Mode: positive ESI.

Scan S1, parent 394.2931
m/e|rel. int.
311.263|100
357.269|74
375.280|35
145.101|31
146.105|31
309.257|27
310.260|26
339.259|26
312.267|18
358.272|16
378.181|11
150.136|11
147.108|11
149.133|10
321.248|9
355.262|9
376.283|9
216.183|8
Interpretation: The ion is C23H40NO4+. A better scan would help confirm this. RT = 4.8 min

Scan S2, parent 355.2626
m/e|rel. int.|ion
309.256|100|C23H33+ (CH2O2 lost)
355.263|78|precursor
145.101|64|C11H13+
310.260|31|
149.132|28|C11H17+
337.252|14|C24H33O+ (H2O lost)
147.117|13|C11H15+
81.070|12|C6H9+
199.148|12|C15H19+
107.085|12|C8H11+
161.132|12|C12H17+
135.117|12|C10H15+
95.085|11|C7H11+
215.179|11|C16H23+
109.101|11|C8H13+
121.101|10|C9H13+
201.164|9|C15H21+
213.164|9|C16H21+
Interpretation: [M+H-2H2O]+ of C24H38O4, probably 12-Ketolithocholic acid, CC(CCC(=O)O)C1CCC2C3CCC4CC(O)CCC4(C)C3CC(=O)C12C. Confidence 0.71. RT = 4.8 min.
Ranked candidates for C24H38O4 [M+H-2H2O]+: 12-Ketolithocholic acid, CC(CCC(=O)O)C1CCC2C3CCC4CC(O)CCC4(C)C3CC(=O)C12C 0.71 | not listed 0.29

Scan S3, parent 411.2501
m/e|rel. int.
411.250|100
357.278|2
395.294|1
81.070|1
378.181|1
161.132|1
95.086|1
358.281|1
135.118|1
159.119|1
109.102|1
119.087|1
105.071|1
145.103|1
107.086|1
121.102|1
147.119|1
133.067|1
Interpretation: Ion formula probably C24H36NaO4+. A better scan would help confirm this. RT = 4.9 min

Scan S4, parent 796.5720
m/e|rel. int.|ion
371.258|100|C24H35O3+
389.269|58|C24H37O4+
325.252|46|C23H33O+
372.262|35|
355.263|28|C24H35O2+
373.272|25|C24H37O3+
390.272|22|
391.282|17|C24H39O4+
326.256|16|
437.193|16|
353.247|15|C24H33O2+
147.117|14|C11H15+
406.295|9|C24H40NO4+
145.101|7|C11H13+
335.236|7|C24H31O+
309.256|7|C23H33+
356.267|5|
307.241|5|C23H31+
Interpretation: Ion formula probably C48H78NO8+. Confidence 0.61. RT = 4.9 min.
Ranked candidates for C48H74O8 [M+NH4]+: CC(CCC(=O)O)C1CCC2C3CCC4CC(OC(=O)CCC(C)C5CCC6C7C(O)CC8CC(O)CCC8(C)C7CC(=O)C56C)CCC4(C)C3CC(=O)C12C (in silico) 0.13 | not listed 0.87

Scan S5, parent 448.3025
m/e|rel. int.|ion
371.258|100|C24H35O3+ (C2H7NO2 lost)
325.252|72|C23H33O+
147.117|32|C11H15+
372.261|31|
353.247|20|C24H33O2+ (C2H9NO3 lost)
326.255|19|
133.065|19|C9H9O+
355.262|16|C24H35O2+ (C2H7NO3 lost)
389.269|15|C24H37O4+ (C2H5NO lost)
413.305|14|
145.101|14|C11H13+
60.045|10|
59.061|9|
119.086|8|C9H11+
165.127|8|C11H17O+
95.085|8|C7H11+
213.167|8|
159.117|8|C12H15+
Interpretation: Likely formula C26H38O5 ([M+NH4]+, ion C26H42NO5+). Confidence 0.86. RT = 4.9 min

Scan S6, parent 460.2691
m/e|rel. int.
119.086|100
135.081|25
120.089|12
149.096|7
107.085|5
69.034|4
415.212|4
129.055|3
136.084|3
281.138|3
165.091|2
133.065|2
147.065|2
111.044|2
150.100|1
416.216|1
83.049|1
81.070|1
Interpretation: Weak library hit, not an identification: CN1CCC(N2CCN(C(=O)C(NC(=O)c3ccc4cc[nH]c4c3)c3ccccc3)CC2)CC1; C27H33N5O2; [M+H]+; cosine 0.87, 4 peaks. No formula scored well. By mass alone: 119.086 C9H11+. RT = 4.9 min

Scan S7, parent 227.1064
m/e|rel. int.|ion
227.107|100|precursor
117.070|36|C9H9+
149.060|29|C9H9O2+ (C6H6 lost)
91.054|19|C7H7+
121.065|17|C8H9O+
167.085|9|C13H11+ (C2H4O2 lost)
143.086|8|C11H11+ (C4H4O2 lost)
129.070|8|C10H9+ (C5H6O2 lost)
135.044|7|C8H7O2+ (C7H8 lost)
123.044|6|C7H7O2+
131.086|6|C10H11+ (C5H4O2 lost)
212.083|6|
195.081|5|C14H11O+ (CH4O lost)
97.028|5|C5H5O2+
105.070|5|C8H9+
103.054|4|C8H7+
118.073|4|
194.073|4|
Interpretation: [M+H]+ of C15H14O2; best candidate, uncertain: Pinosylvin methyl ether, COc1cc(O)cc(C=Cc2ccccc2)c1. Confidence 0.65. RT = 4.9 min.
Ranked candidates for C15H14O2 [M+H]+: Pinosylvin methyl ether, COc1cc(O)cc(C=Cc2ccccc2)c1 0.65 | C=C1C(OC)=CC(=O)C1C=Cc1ccccc1 0.04 | 5-methoxy-2-[(E)-2-phenylethenyl]phenol, COc1ccc(C=Cc2ccccc2)c(O)c1 0.03 | not listed 0.28

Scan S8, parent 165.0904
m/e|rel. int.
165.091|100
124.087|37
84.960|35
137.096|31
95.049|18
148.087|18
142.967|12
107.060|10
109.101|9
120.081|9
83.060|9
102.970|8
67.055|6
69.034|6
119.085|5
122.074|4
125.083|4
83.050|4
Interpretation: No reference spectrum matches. No formula scored well. Neutral losses: CO to 137.096, CH2O2 to 119.085. By mass alone: 120.081 C8H10N+, 119.085 C9H11+, 109.101 C8H13+, 83.050 C5H7O+, 67.055 C5H7+. RT = 4.9 min

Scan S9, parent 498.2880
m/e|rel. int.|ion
165.091|100|C10H13O2+
126.022|22|C2H8NO3S+
166.095|14|
346.204|10|C17H32NO4S+
462.267|9|C26H40NO4S+ (2 H2O lost)
337.251|7|C24H33O+
95.087|6|C7H11+
87.044|6|C4H7O2+
123.117|5|C9H15+
109.102|5|C8H13+
149.096|5|C10H13O+
180.102|4|
81.070|4|
221.190|3|
319.243|3|
209.133|3|
347.208|3|
227.143|3|
Interpretation: Likely formula C26H43NO6S ([M+H]+, ion C26H44NO6S+). Likely class: Prenol lipids. Confidence 0.85. RT = 4.9 min.
Ranked candidates for C26H43NO6S [M+H]+: Cc1c(C)c2c(c(C)c1O)CCC(C)(CCCC(C)CCCC(C)C(=O)NCCS(=O)(=O)O)O2 (in silico) 0.15 | not listed 0.85

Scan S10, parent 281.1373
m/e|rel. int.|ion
135.081|100|C9H11O+
107.086|55|C8H11+
69.034|44|C4H5O+
81.070|23|C6H9+
95.085|22|C7H11+
69.070|17|C5H9+
83.086|17|C6H11+
57.070|17|C4H9+
109.101|16|C8H13+
71.086|15|C5H11+
238.256|13|
67.055|12|C5H7+
256.007|12|
97.102|12|C7H13+
85.029|12|C4H5O2+
57.034|12|C3H5O+
111.045|11|C6H7O2+
136.086|11|
Interpretation: Ion formula probably C15H21O5+. Confidence 0.89. RT = 4.9 min

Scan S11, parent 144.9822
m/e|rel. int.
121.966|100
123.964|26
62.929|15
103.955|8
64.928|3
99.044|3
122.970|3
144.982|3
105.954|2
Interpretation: Reads as inorganic or metal-containing ion. Confidence 0.80. RT = 5.0 min

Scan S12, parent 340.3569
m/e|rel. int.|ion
340.357|100|precursor
322.261|4|
200.201|4|C12H26NO+
186.222|4|C12H28N+
95.085|2|C7H11+
81.070|1|C6H9+
282.097|1|
321.257|1|
107.085|1|C8H11+
105.070|1|
131.086|1|
109.101|1|C8H13+
121.101|1|C9H13+
69.070|1|C5H9+
57.070|1|C4H9+
91.054|1|
93.071|1|C7H9+
323.263|1|
Interpretation: The ion is C22H46NO+. Confidence 0.92. RT = 5.0 min.
Ranked candidates for C22H46NO [M]+: CCCCCCCCCC[N+](C)(C)CCCCCCCCC(C)=O (in silico) 0.12 | not listed 0.88

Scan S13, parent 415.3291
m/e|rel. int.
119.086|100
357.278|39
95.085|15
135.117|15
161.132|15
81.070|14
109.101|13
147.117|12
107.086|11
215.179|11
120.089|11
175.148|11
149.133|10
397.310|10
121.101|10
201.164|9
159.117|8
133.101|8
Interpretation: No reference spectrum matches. Tentative formulas, best first: C26H43N2O2+ 0.13. By mass alone: 161.132 C12H17+, 159.117 C12H15+, 149.133 C11H17+, 147.117 C11H15+, 135.117 C10H15+, 133.101 C10H13+, 121.101 C9H13+, 119.086 C9H11+, 109.101 C8H13+, 107.086 C8H11+, 95.085 C7H11+, 81.070 C6H9+. RT = 5.0 min

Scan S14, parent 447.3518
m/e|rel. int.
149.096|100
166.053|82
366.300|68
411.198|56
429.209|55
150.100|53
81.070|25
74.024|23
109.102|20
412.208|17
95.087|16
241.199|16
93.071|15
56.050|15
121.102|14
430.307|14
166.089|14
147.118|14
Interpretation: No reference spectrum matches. No formula scored well. By mass alone: 121.102 C9H13+, 109.102 C8H13+, 95.087 C7H11+, 93.071 C7H9+, 81.070 C6H9+, 74.024 C2H4NO2+, 56.050 C3H6N+. RT = 5.0 min

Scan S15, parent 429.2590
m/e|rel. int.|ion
429.259|100|precursor
149.096|80|C10H13O+
130.050|65|
133.065|55|C9H9O+
165.093|50|
150.102|36|
81.070|34|C6H9+
89.060|33|
95.086|33|C7H11+
137.060|32|C8H9O2+
109.101|32|C8H13+
129.066|32|
181.088|28|
395.302|28|
287.152|27|
413.311|26|
163.074|19|C8H12NaO2+
121.102|19|C9H13+
Interpretation: Likely formula C24H38O5 ([M+Na]+, ion C24H38NaO5+). Another ion of the same compound would help confirm this. Confidence 0.89. RT = 5.0 min

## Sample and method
Source: Mus musculus
MS platform: Q-Exactive
Preparation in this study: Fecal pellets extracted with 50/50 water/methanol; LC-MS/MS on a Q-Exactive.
Extract: 50/50 water/methanol
Setting: On counter
Time: collection 9
Treatment: room air control
Dose: 8 weeks
Genotype: LDLR knockout
Medium: high-fat diet
Cage: 4
Latitude and longitude as deposited: 32.84 N, 117.26 W
Material: feces
Dataset: Mouse Fecal Metabolites
Tags: Mouse, Fecal, Feces
Accession: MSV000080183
